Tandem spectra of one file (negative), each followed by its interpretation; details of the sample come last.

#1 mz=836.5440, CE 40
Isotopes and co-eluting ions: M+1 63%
283.264; 100 (C18H35O2-) / 78.958; 62 / 152.994; 45 / 419.258; 39 (C28H35O3-) / 749.510; 35 / 96.969; 17 (H2O4P-) / 465.240; 16 (C25H38O6P-) / 437.268; 14
777.021; 13 / 301.789; 12 / 418.330; 9 (C24H45NNaO3-) / 562.919; 9 / 169.843; 8 / 67.049; 8
Result: Best ion formula, uncertain: C44H80NNaO10P-. Another ion of the same compound would help confirm this. (p = 0.69). RT 5.2 min.

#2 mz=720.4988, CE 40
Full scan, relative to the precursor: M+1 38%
301.217; 100 (C20H29O2-) / 78.958; 30 / 720.499; 28 (C41H71NO7P- (precursor)) / 436.285; 15 / 257.228; 9 (C19H29-) / 301.775; 9 / 303.232; 8 (C20H31O2-) / 140.011; 8 (C2H7NO4P-)
59.013; 6 / 301.255; 5 / 418.276; 5 / 196.038; 4 (C5H11NO5P-) / 301.814; 4 / 239.237; 4 (C16H31O-)
Result: Likely the lipid PE 36:4 (C41H74NO8P, [M-H-H2O]-). Another ion of the same compound would help confirm this. (p = 0.79). RT 5.2 min.

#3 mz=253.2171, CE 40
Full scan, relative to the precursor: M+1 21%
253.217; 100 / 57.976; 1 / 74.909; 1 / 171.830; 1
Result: Best ion formula, uncertain: C16H29O2-. A better scan would help confirm this. RT 5.4 min.

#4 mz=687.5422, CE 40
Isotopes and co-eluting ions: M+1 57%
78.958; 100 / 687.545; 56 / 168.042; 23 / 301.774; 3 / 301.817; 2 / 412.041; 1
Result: Likely inorganic or metal-containing ion. (p = 0.80). RT 5.1 min.

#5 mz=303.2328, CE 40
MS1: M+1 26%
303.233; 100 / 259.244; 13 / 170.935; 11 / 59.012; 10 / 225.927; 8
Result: Composition C20H31O2-; not identified further. A better scan would help confirm this. RT 5.0 min.

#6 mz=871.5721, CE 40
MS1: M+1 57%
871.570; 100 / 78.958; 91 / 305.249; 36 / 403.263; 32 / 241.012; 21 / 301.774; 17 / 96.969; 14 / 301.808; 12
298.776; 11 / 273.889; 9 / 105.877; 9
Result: Composition C47H84O12P-; not identified further. RT 5.0 min.

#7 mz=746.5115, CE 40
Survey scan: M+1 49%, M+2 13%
301.218; 100 (C20H29O2-) / 78.958; 72 / 746.516; 41 (C43H73NO7P- (precursor)) / 301.797; 18 / 462.299; 18 (C23H45NO6P-) / 659.504; 17 (C40H70NO4P-•) / 303.232; 17 (C20H31O2-) / 405.278; 16 (C21H42O5P-)
257.227; 16 (C19H29-) / 215.865; 9 / 377.247; 8 (C19H38O5P-) / 140.011; 8 (C2H7NO4P-) / 86.024; 7 (C3H4NO2-) / 486.525; 7
Result: Ion C43H73NO7P-, likely [M-H]- of C43H74NO7P; structure open. Class: Glycerophospholipids. (p = 0.89). RT 5.4 min.

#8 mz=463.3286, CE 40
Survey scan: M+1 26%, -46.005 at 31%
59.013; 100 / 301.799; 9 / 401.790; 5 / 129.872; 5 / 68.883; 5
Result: Best ion formula, uncertain: C24H47O8-. RT 5.2 min.

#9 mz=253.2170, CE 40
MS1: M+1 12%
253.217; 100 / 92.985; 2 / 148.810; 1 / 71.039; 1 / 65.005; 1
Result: Best ion formula, uncertain: C16H29O2-. A better scan would help confirm this. RT 5.1 min.

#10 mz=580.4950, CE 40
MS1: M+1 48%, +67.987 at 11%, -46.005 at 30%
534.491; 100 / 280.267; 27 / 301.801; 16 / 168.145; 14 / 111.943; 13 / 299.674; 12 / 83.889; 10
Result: Composition C35H66NO5-; not identified further. A better scan would help confirm this. RT 5.4 min.

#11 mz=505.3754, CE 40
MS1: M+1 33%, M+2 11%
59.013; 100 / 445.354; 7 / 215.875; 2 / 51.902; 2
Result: Best ion formula, uncertain: C27H53O8-. A better scan would help confirm this. RT 5.3 min.

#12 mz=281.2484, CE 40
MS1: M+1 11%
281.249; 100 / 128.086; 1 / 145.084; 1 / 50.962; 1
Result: Best ion formula, uncertain: C18H33O2-. A better scan would help confirm this. RT 5.4 min.

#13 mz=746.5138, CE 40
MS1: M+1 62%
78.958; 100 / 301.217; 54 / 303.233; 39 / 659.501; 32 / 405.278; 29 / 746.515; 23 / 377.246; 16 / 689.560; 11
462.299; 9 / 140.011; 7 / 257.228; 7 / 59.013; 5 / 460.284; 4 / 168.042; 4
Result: Composition C43H73NO7P-; not identified further. RT 5.3 min.

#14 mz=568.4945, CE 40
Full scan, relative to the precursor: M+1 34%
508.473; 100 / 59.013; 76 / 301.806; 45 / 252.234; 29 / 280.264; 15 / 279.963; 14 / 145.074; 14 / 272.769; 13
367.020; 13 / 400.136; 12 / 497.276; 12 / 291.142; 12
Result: Composition C34H66NO5-; not identified further. RT 5.3 min.

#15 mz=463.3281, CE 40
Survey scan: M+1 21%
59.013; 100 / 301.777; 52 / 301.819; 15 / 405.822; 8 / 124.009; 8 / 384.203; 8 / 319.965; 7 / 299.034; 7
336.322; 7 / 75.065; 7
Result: Best ion formula, uncertain: C24H47O8-. A better scan would help confirm this. RT 5.3 min.

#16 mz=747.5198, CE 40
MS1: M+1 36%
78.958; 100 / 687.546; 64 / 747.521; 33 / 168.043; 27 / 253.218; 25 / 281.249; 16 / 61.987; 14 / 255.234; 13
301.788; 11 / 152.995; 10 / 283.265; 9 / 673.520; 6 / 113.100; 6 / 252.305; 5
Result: Composition C40H76O10P-; not identified further. A better scan would help confirm this. RT 5.0 min.

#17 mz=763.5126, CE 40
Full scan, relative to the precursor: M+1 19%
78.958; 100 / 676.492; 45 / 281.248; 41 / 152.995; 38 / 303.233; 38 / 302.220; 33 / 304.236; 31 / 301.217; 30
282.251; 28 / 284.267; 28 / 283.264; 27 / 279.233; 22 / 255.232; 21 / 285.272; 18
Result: Best ion formula, uncertain: C43H73NO8P-. What was isolated is the M+1 isotope of that ion. RT 5.1 min.

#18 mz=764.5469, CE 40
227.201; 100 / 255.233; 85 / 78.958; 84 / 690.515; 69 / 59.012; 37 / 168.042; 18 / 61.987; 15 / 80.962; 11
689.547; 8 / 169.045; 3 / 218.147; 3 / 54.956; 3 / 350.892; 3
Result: Composition C40H79NO10P-; not identified further. The spectrum may be mixed. RT 5.1 min.

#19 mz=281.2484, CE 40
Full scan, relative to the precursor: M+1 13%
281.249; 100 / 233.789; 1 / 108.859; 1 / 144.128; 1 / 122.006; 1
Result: Best ion formula, uncertain: C18H33O2-. A better scan would help confirm this. RT 5.2 min.

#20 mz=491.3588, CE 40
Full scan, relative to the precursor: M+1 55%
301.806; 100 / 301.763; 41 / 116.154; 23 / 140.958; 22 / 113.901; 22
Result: Best ion formula, uncertain: C26H51O8-. A better scan would help confirm this. Some main peaks are unassigned, so the spectrum may be mixed. RT 5.3 min.

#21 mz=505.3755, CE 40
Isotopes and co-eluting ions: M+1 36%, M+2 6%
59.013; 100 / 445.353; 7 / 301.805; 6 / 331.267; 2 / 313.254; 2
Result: Best ion formula, uncertain: C27H53O8-. A better scan would help confirm this. RT 5.1 min.

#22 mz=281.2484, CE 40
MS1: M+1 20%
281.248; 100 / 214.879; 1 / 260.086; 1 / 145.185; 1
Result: Best ion formula, uncertain: C18H33O2-. A better scan would help confirm this. RT 5.0 min.

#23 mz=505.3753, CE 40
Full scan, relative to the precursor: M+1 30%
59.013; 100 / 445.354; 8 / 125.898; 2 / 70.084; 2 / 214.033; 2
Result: Best ion formula, uncertain: C27H53O8-. RT 5.2 min.

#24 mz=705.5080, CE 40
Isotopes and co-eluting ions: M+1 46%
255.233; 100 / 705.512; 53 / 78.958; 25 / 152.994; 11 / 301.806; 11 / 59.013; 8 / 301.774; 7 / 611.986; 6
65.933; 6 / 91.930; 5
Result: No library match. Candidate ion formulas, none certain: C40H69N2O8- (score 0.18, explains 39%). RT 5.1 min.

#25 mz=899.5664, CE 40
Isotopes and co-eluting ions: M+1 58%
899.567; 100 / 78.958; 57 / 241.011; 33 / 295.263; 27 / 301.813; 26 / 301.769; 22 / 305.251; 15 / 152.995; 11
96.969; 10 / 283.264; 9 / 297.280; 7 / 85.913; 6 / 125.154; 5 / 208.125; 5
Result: Composition C48H84O13P-; not identified further. RT 5.0 min.

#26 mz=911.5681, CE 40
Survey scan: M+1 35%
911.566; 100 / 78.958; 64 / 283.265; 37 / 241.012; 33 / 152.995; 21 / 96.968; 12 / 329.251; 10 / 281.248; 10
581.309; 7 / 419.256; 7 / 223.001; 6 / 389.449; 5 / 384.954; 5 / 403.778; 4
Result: Composition C49H84O13P-; not identified further. RT 5.2 min.

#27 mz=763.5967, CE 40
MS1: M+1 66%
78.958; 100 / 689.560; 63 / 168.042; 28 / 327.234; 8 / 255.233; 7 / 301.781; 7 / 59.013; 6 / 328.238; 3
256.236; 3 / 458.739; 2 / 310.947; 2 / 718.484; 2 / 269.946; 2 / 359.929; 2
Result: Composition C41H84N2O8P-; not identified further. RT 5.3 min.

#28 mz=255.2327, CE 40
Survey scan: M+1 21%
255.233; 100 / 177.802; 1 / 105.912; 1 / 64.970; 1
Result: Best ion formula, uncertain: C16H31O2-. A better scan would help confirm this. RT 5.3 min.

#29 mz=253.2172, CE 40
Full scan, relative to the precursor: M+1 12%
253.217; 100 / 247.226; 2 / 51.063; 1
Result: Best ion formula, uncertain: C16H29O2-. A better scan would help confirm this. RT 5.2 min.

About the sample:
Source: Homo sapiens; Rickettsia parkeri
MS platform: Thermo Q Exactive HF hybrid Orbitrap
Study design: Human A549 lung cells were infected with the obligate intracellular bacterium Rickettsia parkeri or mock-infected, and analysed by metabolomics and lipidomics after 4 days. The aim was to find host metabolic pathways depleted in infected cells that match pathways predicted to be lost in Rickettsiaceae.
Time: 4 days
Strain: A549
Treatment: Rickettsia parkeri infection
Material: A549 cells
Dataset: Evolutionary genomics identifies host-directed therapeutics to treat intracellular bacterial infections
